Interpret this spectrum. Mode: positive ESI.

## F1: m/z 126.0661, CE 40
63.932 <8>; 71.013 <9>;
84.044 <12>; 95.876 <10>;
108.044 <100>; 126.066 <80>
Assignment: Ion formula probably C5H8N3O+. The spectrum may be mixed. Observed at 390 s.

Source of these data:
Sample origin: Mus musculus
Instrument: Thermo Q Exactive Plus Orbitrap
Genotype: wild type
Material: bone marrow-derived macrophages
Treatment: untreated
Run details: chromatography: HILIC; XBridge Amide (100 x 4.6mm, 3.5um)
Project: Apolipoprotein E suppresses hyperlipidemia-driven hematopoiesis & inflammation by controlling mitochondrial metabolism
